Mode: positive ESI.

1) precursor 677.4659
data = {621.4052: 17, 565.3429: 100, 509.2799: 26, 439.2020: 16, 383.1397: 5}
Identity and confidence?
Ion formula probably C43H66O4P+. tR 62.4 min.
Annotated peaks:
- m/z 383.1397 C22H24O4P+
- m/z 439.2020 C26H32O4P+
- m/z 509.2799 C31H42O4P+
- m/z 565.3429 C35H50O4P+
- m/z 621.4052 C39H58O4P+ (C4H8 lost)

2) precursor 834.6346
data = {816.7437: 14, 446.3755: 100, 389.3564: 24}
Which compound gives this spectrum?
Ion formula probably C49H89NO7P+. tR 63.5 min.

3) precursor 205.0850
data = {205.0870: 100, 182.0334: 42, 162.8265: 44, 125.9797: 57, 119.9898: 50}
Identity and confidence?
Ion formula probably C12H13O3+. tR 63.3 min.

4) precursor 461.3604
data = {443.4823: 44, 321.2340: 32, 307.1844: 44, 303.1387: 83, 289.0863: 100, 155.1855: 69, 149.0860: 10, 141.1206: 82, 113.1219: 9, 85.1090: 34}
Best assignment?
Ion formula C29H49O4+; adduct and structure open. This scan alone may not settle the call. Some main peaks are unassigned, so the spectrum may be mixed. tR 63.2 min.

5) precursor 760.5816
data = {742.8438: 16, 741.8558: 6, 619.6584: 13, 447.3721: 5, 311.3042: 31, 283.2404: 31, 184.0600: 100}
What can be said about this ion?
A weak lead: PC 34:1, C42H83NO8P, [M]+. tR 63.3 min.
Annotated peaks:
- m/z 184.0600 C8H10NO4+
- m/z 283.2404 C21H31+

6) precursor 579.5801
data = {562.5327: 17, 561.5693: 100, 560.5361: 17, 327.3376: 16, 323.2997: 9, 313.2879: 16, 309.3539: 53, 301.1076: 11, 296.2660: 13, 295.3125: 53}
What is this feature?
Ion formula probably C37H75N2O2+. tR 62.7 min.

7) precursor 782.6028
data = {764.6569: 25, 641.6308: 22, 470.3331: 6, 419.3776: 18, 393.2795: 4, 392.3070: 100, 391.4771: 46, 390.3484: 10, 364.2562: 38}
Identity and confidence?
Ion formula probably C45H85NO7P+. tR 62.6 min.

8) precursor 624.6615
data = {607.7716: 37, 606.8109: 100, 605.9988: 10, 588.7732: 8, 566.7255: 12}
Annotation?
Ion formula C41H86NO2+; adduct and structure open. This scan alone may not settle the call. tR 63.6 min.

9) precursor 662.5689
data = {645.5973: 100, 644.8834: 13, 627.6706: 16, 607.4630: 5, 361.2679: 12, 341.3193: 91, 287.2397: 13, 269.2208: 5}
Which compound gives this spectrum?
Ion formula probably C41H76NO5+. This scan alone may not settle the call. Some main peaks are unassigned, so the spectrum may be mixed. tR 62.5 min.

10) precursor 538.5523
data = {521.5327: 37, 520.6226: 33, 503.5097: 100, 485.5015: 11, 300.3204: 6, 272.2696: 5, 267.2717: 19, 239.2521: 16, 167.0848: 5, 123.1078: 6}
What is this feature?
Ion formula probably C35H72NO2+. tR 62.2 min.

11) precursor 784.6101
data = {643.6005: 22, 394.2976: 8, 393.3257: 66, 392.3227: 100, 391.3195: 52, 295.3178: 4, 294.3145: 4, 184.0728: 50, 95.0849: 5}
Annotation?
Ion formula probably C45H85NO7P+. What was isolated is the M+2 isotope of that ion. tR 62.8 min.

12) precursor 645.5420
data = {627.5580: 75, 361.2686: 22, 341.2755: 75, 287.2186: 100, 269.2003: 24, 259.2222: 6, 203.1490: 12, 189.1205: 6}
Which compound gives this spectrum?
Ion formula probably C41H73O5+. This scan alone may not settle the call. Some main peaks are unassigned, so the spectrum may be mixed. tR 62.6 min.

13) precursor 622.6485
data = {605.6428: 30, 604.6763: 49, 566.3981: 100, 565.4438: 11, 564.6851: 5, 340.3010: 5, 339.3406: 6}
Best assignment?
Ion formula probably C41H84NO2+. This scan alone may not settle the call. Some main peaks are unassigned, so the spectrum may be mixed. tR 62.6 min.

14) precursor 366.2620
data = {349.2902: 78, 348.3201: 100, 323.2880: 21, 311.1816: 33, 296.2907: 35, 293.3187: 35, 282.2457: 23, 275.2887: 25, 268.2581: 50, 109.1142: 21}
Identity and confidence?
Ion formula probably C21H36NO4+. tR 63.5 min.

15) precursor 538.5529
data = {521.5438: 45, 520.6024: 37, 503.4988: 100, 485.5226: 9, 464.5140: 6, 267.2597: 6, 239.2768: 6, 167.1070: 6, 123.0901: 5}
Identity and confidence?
Ion formula C35H72NO2+; adduct and structure open. This scan alone may not settle the call. Some main peaks are unassigned, so the spectrum may be mixed. tR 63.3 min.

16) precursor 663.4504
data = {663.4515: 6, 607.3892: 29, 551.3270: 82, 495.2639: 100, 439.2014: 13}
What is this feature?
Likely Tris(2,4-di-tert-butylphenyl)phosphate, CC(C)(C)c1ccc(OP(=O)(Oc2ccc(C(C)(C)C)cc2C(C)(C)C)Oc2ccc(C(C)(C)C)cc2C(C)(C)C)c(C(C)(C)C)c1 or a close isomer (C42H63O4P, [M+H]+). tR 62.3 min.
Annotated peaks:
- m/z 439.2014 C26H32O4P+
- m/z 495.2639 C30H40O4P+
- m/z 551.3270 C34H48O4P+
- m/z 607.3892 C38H56O4P+ (C4H8 lost)
- m/z 663.4515 C42H64O4P+ precursor
Structure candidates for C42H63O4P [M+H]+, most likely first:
- Tris(2,4-di-tert-butylphenyl)phosphate, CC(C)(C)c1ccc(OP(=O)(Oc2ccc(C(C)(C)C)cc2C(C)(C)C)Oc2ccc(C(C)(C)C)cc2C(C)(C)C)c(C(C)(C)C)c1 0.40
- tris(3,5-ditert-butylphenyl) phosphate, CC(C)(C)c1cc(OP(=O)(Oc2cc(C(C)(C)C)cc(C(C)(C)C)c2)Oc2cc(C(C)(C)C)cc(C(C)(C)C)c2)cc(C(C)(C)C)c1 0.04
- not listed 0.56

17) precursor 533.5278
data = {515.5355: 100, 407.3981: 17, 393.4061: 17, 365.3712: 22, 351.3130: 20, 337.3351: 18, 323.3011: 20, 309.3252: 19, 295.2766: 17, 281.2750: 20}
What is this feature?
Ion formula C36H69O2+; adduct and structure open. This scan alone may not settle the call. Some main peaks are unassigned, so the spectrum may be mixed. tR 62.2 min.

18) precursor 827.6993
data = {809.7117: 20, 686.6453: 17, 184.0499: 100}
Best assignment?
Ion formula probably C48H95N2O8+. This scan alone may not settle the call. Some main peaks are unassigned, so the spectrum may be mixed. tR 62.9 min.

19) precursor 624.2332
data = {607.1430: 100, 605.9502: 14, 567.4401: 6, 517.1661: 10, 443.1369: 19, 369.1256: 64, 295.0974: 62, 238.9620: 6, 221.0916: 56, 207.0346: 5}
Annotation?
Likely siloxane background ion. This scan alone may not settle the call. tR 62.5 min.

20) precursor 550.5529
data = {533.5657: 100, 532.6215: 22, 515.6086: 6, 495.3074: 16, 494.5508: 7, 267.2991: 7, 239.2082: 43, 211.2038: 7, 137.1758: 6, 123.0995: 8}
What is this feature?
Ion formula probably C36H72NO2+. This scan alone may not settle the call. Some main peaks are unassigned, so the spectrum may be mixed. tR 62.2 min.

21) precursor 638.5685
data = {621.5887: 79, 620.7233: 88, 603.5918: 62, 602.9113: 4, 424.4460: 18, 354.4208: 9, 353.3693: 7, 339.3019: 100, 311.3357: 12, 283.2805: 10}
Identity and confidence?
Ion formula probably C39H76NO5+. tR 62.5 min.

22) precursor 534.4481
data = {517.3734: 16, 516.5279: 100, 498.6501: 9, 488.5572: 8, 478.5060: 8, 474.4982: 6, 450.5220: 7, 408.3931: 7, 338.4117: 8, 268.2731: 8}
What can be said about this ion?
Ion formula C33H60NO4+; adduct and structure open. This scan alone may not settle the call. tR 63.3 min.

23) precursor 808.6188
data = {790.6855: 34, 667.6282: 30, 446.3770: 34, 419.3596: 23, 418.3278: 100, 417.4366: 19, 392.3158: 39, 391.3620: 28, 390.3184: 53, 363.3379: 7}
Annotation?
Ion formula C47H87NO7P+; adduct and structure open. This scan alone may not settle the call. tR 62.9 min.

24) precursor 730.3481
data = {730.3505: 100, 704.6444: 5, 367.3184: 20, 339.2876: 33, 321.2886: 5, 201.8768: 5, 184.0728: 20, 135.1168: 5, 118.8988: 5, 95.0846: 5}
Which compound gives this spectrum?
Low-mass fragments fit 135.1168 C10H15+, 95.0846 C7H11+. tR 62.9 min.

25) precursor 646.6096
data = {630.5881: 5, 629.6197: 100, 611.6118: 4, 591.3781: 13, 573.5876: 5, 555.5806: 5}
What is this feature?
Likely inorganic or metal-containing ion. tR 63.2 min.

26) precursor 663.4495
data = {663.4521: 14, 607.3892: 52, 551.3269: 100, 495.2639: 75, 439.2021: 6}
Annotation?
Likely Tris(2,4-di-tert-butylphenyl)phosphate, CC(C)(C)c1ccc(OP(=O)(Oc2ccc(C(C)(C)C)cc2C(C)(C)C)Oc2ccc(C(C)(C)C)cc2C(C)(C)C)c(C(C)(C)C)c1 or a close isomer (C42H63O4P, [M+H]+). Class: Organic phosphoric acids and derivatives. tR 63.6 min.
Annotated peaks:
- m/z 439.2021 C26H32O4P+
- m/z 495.2639 C30H40O4P+
- m/z 551.3269 C34H48O4P+
- m/z 607.3892 C38H56O4P+ (C4H8 lost)
- m/z 663.4521 C42H64O4P+ precursor
Structure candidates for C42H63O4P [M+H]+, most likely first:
- Tris(2,4-di-tert-butylphenyl)phosphate, CC(C)(C)c1ccc(OP(=O)(Oc2ccc(C(C)(C)C)cc2C(C)(C)C)Oc2ccc(C(C)(C)C)cc2C(C)(C)C)c(C(C)(C)C)c1 0.40
- tris(3,5-ditert-butylphenyl) phosphate, CC(C)(C)c1cc(OP(=O)(Oc2cc(C(C)(C)C)cc(C(C)(C)C)c2)Oc2cc(C(C)(C)C)cc(C(C)(C)C)c2)cc(C(C)(C)C)c1 0.04
- not listed 0.56

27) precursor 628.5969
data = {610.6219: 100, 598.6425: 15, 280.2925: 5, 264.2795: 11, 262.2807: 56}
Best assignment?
Ion formula C42H78NO2+; adduct and structure open. This scan alone may not settle the call. Some main peaks are unassigned, so the spectrum may be mixed. tR 63.0 min.

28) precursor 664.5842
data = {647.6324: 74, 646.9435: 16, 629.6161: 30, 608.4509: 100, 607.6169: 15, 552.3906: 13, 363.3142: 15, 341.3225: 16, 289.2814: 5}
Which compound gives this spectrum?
Ion formula probably C41H78NO5+. This scan alone may not settle the call. Some main peaks are unassigned, so the spectrum may be mixed. tR 63.6 min.

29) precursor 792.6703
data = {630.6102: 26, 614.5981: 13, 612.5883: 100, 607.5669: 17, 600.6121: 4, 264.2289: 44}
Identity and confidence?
Probably HexCer 42:2;O2, C48H91NO8, as [M+H-H2O]+. This scan alone may not settle the call. tR 62.4 min.
Annotated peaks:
- m/z 607.5669 C39H75O4+
- m/z 612.5883 C38H78NO4+
- m/z 614.5981 C42H78O2+•
- m/z 630.6102 C46H78+•

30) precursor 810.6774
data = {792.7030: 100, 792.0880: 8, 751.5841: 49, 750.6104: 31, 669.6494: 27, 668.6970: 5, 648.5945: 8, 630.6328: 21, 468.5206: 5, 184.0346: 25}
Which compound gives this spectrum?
Ion formula probably C48H92NO8+. Some main peaks are unassigned, so the spectrum may be mixed. tR 62.2 min.

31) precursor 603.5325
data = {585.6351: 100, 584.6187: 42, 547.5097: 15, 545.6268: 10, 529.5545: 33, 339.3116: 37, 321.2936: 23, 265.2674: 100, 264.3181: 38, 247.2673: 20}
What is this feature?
Ion formula probably C39H71O4+. This scan alone may not settle the call. tR 62.5 min.

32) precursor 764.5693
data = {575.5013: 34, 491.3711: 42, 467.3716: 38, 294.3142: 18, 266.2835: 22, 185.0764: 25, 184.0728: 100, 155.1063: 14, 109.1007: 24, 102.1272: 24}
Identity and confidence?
Low-mass fragments fit 155.1063 C9H15O2+, 109.1007 C8H13+, 102.1272 C6H16N+. tR 62.4 min.

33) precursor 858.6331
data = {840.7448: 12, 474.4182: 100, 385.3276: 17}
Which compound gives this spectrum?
A weak lead: PE 46:6, C51H90NO8P, [M+H-H2O]+. tR 63.6 min.

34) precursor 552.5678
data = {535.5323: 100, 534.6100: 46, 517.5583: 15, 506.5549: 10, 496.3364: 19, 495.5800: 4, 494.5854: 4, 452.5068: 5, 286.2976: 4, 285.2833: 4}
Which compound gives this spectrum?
Ion formula probably C36H74NO2+. tR 63.3 min.

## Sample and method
Species: Homo sapiens
Acquired on: LTQ Orbitrap Velos
Time: 36 h
Treatment: mock infection
Material: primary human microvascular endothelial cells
Extract: MPLEx chloroform phase (lipids)
Method: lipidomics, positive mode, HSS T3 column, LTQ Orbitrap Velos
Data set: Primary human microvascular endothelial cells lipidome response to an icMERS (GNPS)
